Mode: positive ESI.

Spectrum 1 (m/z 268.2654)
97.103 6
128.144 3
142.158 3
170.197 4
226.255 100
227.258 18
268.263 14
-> Composition C17H34NO+; not identified further. A better scan would help confirm this. (p = 0.97). RT 6.3 min.
Fragment ions: 226.255 = C15H32N+ (C2H2O lost); 268.263 = C17H34NO+ (precursor)

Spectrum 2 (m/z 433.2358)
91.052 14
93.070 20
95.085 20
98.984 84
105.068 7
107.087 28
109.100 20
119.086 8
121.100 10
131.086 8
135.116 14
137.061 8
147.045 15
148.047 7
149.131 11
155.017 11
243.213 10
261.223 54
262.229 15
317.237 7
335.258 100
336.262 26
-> Likely formula C21H37O7P ([M+H]+, ion C21H38O7P+). Class: Glycerophospholipids. (p = 0.93). RT 5.0 min.
Fragment ions: 93.070 = C7H9+; 95.085 = C7H11+; 98.984 = H4O4P+; 105.068 = C8H9+; 107.087 = C8H11+; 109.100 = C8H13+; 119.086 = C9H11+; 121.100 = C9H13+; 131.086 = C10H11+; 135.116 = C10H15+; 137.061 = C8H9O2+; 147.045 = C9H7O2+; 149.131 = C11H17+; 243.213 = C18H27+; 261.223 = C18H29O+; 335.258 = C21H35O3+ (H3PO4 lost)

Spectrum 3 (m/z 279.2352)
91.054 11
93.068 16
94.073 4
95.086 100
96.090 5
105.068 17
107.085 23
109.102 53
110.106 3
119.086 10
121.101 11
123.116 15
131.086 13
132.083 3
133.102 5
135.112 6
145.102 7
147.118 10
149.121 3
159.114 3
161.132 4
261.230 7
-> Tentative composition C18H31O2+. (p = 0.80). RT 6.4 min.
Fragment ions: 91.054 = C7H7+; 95.086 = C7H11+; 107.085 = C8H11+; 109.102 = C8H13+; 119.086 = C9H11+; 121.101 = C9H13+; 123.116 = C9H15+; 131.086 = C10H11+; 133.102 = C10H13+; 145.102 = C11H13+; 147.118 = C11H15+; 161.132 = C12H17+

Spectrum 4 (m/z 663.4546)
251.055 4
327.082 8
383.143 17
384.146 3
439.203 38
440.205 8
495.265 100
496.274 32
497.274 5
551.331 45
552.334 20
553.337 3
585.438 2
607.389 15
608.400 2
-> [M+H]+ of C42H63O4P, probably Tris(2,4-di-tert-butylphenyl)phosphate, CC(C)(C)c1ccc(OP(=O)(Oc2ccc(C(C)(C)C)cc2C(C)(C)C)Oc2ccc(C(C)(C)C)cc2C(C)(C)C)c(C(C)(C)C)c1. Class: Organic phosphoric acids and derivatives. (p = 0.84). RT 9.4 min.
Ranked candidates for C42H63O4P [M+H]+: Tris(2,4-di-tert-butylphenyl)phosphate, CC(C)(C)c1ccc(OP(=O)(Oc2ccc(C(C)(C)C)cc2C(C)(C)C)Oc2ccc(C(C)(C)C)cc2C(C)(C)C)c(C(C)(C)C)c1 0.84; something else 0.16
Fragment ions: 383.143 = C22H24O4P+; 439.203 = C26H32O4P+; 495.265 = C30H40O4P+; 551.331 = C34H48O4P+; 607.389 = C38H56O4P+ (C4H8 lost)

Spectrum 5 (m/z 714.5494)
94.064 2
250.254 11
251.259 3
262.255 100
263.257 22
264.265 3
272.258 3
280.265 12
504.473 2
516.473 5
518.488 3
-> A weak lead: HexCer 34:2;O3, C40H75NO9, [M+H]+. (p = 0.52). RT 8.1 min.
Fragment ions: 250.254 = C17H32N+; 262.255 = C18H32N+; 280.265 = C18H34NO+

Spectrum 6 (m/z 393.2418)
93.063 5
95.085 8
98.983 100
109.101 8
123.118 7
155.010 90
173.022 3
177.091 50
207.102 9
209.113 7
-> Composition C19H38O6P+; not identified further. (p = 0.93). RT 5.6 min.
Fragment ions: 95.085 = C7H11+; 98.983 = H4O4P+; 109.101 = C8H13+; 123.118 = C9H15+; 155.010 = C3H8O5P+; 177.091 = C11H13O2+; 207.102 = C12H15O3+

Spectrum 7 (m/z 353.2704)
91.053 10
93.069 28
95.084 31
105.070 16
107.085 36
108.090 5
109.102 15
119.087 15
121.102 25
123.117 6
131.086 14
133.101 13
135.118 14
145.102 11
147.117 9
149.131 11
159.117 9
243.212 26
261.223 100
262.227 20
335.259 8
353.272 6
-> Likely formula C21H36O4 ([M+H]+, ion C21H37O4+). A better scan would help confirm this. (p = 0.89). RT 5.9 min.
Fragment ions: 91.053 = C7H7+; 93.069 = C7H9+; 95.084 = C7H11+; 105.070 = C8H9+; 107.085 = C8H11+; 109.102 = C8H13+; 119.087 = C9H11+; 121.102 = C9H13+; 123.117 = C9H15+; 131.086 = C10H11+; 133.101 = C10H13+; 135.118 = C10H15+; 145.102 = C11H13+; 147.117 = C11H15+; 149.131 = C11H17+; 159.117 = C12H15+; 243.212 = C18H27+; 261.223 = C18H29O+ (C3H8O3 lost); 335.259 = C21H35O3+ (H2O lost); 353.272 = C21H37O4+ (precursor)

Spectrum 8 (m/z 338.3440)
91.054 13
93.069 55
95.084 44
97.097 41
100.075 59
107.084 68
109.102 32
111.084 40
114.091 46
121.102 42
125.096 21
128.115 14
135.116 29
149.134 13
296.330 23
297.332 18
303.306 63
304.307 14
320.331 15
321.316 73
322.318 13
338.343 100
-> Probably FA 22:1 amide, C22H43NO, as [M+H]+. (p = 0.74). RT 8.0 min.
Fragment ions: 91.054 = C7H7+; 93.069 = C7H9+; 95.084 = C7H11+; 100.075 = C5H10NO+; 107.084 = C8H11+; 109.102 = C8H13+; 114.091 = C6H12NO+; 121.102 = C9H13+; 125.096 = C8H13O+; 135.116 = C10H15+; 149.134 = C11H17+; 296.330 = C20H42N+ (C2H2O lost); 303.306 = C22H39+ (H2O + NH3 lost); 320.331 = C22H42N+ (H2O lost); 321.316 = C22H41O+ (NH3 lost); 338.343 = C22H44NO+ (precursor)

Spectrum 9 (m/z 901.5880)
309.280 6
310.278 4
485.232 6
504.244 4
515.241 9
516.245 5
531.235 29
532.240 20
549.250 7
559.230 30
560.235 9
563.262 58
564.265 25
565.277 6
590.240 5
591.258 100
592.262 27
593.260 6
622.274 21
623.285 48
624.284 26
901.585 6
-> Tentative composition C56H77N4O6+. A better scan would help confirm this. (p = 0.72). RT 9.1 min.
Ranked candidates for C56H76N4O6 [M+H]+: C=CC1=C(C)C2=NC1=CC1=NC(=CC3=C(C)C4=C(O)C(OC)(C(=O)OC)C(=C5NC(=C2)C(C)C5CCC(=O)OCC=C(C)CCCC(C)CCCC(C)CCCC(C)C)C4=N3)C(CC)=C1C 0.12; something else 0.88
Fragment ions: 309.280 = C20H37O2+; 310.278 = C19H36NO2+; 504.244 = C30H34NO6+; 549.250 = C33H33N4O4+; 623.285 = C36H39N4O6+; 901.585 = C56H77N4O6+ (precursor)

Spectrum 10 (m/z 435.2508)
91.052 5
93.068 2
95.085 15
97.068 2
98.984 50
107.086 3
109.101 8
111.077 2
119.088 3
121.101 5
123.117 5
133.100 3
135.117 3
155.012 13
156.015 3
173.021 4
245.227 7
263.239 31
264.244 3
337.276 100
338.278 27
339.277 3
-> A weak lead: LPA 18:2, C21H39O7P, [M+H]+. A better scan would help confirm this. (p = 0.65). RT 5.3 min.
Fragment ions: 95.085 = C7H11+; 98.984 = H4O4P+; 109.101 = C8H13+; 121.101 = C9H13+; 123.117 = C9H15+; 245.227 = C18H29+; 263.239 = C18H31O+; 337.276 = C21H37O3+ (H3PO4 lost)

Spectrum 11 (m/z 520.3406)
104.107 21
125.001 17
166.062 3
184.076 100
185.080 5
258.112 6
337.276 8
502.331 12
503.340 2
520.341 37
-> Likely formula C26H50NO7P ([M+H]+, ion C26H51NO7P+). Class: Glycerophospholipids. (p = 0.98). RT 5.0 min.
Fragment ions: 104.107 = C5H14NO+; 125.001 = C2H6O4P+; 337.276 = C21H37O3+; 502.331 = C26H49NO6P+ (H2O lost); 520.341 = C26H51NO7P+ (precursor)

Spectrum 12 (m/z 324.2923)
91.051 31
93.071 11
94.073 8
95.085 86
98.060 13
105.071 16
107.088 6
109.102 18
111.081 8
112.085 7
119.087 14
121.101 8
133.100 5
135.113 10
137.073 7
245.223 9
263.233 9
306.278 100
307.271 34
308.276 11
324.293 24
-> Likely formula C20H37NO2 ([M+H]+, ion C20H38NO2+). (p = 0.92). RT 5.9 min.
Fragment ions: 93.071 = C7H9+; 95.085 = C7H11+; 98.060 = C5H8NO+; 105.071 = C8H9+; 107.088 = C8H11+; 109.102 = C8H13+; 111.081 = C7H11O+; 119.087 = C9H11+; 121.101 = C9H13+; 133.100 = C10H13+; 306.278 = C20H36NO+ (H2O lost); 324.293 = C20H38NO2+ (precursor)

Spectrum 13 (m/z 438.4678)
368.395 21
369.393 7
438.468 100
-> Tentative composition C29H60NO+. A better scan would help confirm this. RT 10.1 min.

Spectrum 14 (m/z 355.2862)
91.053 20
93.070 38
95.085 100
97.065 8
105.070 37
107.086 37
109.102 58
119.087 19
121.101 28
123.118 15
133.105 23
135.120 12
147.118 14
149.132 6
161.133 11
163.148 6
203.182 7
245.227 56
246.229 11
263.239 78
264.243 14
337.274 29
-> Probably MG 18:2, C21H38O4, as [M+H]+. (p = 0.72). RT 6.3 min.
Fragment ions: 91.053 = C7H7+; 93.070 = C7H9+; 95.085 = C7H11+; 97.065 = C6H9O+; 105.070 = C8H9+; 107.086 = C8H11+; 109.102 = C8H13+; 119.087 = C9H11+; 121.101 = C9H13+; 123.118 = C9H15+; 147.118 = C11H15+; 149.132 = C11H17+; 161.133 = C12H17+; 163.148 = C12H19+; 245.227 = C18H29+; 263.239 = C18H31O+ (C3H8O3 lost); 337.274 = C21H37O3+ (H2O lost)

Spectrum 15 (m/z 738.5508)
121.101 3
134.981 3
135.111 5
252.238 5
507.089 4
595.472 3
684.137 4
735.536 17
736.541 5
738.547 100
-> Composition C40H77NNaO9+; not identified further. This ion alone may not settle the call. RT 8.3 min.

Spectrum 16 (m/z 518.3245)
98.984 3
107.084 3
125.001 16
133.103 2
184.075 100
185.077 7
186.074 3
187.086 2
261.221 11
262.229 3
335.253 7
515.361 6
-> Likely formula C26H48NO7P ([M+H]+, ion C26H49NO7P+). A better scan would help confirm this. (p = 0.81). RT 4.7 min.
Fragment ions: 125.001 = C2H6O4P+; 261.221 = C18H29O+

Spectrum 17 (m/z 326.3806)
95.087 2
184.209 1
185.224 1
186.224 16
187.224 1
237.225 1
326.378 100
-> [M]+ of C22H48N; probably Didecyl-dimethylammonium, CCCCCCCCCC[N+](C)(C)CCCCCCCCCC or a near isomer. Class: Organonitrogen compounds. A better scan would help confirm this. (p = 0.88). RT 6.0 min.
Ranked candidates for C22H48N [M]+: Didecyl-dimethylammonium, CCCCCCCCCC[N+](C)(C)CCCCCCCCCC 0.88; something else 0.12
Fragment ions: 186.224 = C12H28N+; 326.378 = C22H48N+ (precursor)

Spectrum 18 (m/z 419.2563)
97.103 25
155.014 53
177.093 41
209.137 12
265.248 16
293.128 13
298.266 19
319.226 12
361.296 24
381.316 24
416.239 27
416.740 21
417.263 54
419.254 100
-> Tentative composition C21H40O6P+. A better scan would help confirm this. RT 5.7 min.

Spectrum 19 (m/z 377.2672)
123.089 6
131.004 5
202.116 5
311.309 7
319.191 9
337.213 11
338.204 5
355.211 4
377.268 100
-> Composition C21H38NaO4+; not identified further. This ion alone may not settle the call. RT 6.3 min.

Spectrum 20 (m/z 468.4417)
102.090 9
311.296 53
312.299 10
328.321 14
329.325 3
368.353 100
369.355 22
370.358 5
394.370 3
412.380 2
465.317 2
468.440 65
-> Tentatively CCCCCCCCCCCCCCCCCC(=O)OCCN1C(C)(C)CC(O)CC1(C)C or a related isomer (C29H57NO3, [M+H]+). Class: Fatty Acyls. (p = 0.63). RT 6.6 min.
Ranked candidates for C29H57NO3 [M+H]+: CCCCCCCCCCCCCCCCCC(=O)OCCN1C(C)(C)CC(O)CC1(C)C 0.63; something else 0.37
Fragment ions: 102.090 = C5H12NO+; 311.296 = C20H39O2+; 328.321 = C20H42NO2+; 368.353 = C23H46NO2+; 468.440 = C29H58NO3+ (precursor)

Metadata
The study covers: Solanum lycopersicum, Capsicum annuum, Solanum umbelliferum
Instrument: micrOTOF-Q II
Study design: Untargeted LC-MS/MS metabolomics of dissected aerial tissues of nightshade plants (tomato, pepper, bluewitch nightshade) to map metabolite distribution across plant parts for 3D ion maps. Tissue types such as leaf, stem, flower and fruit are compared.
Extract: ethyl acetate:methanol:water 2:2:1
Material: fruit
Data set: 3D Nightshades MTQ
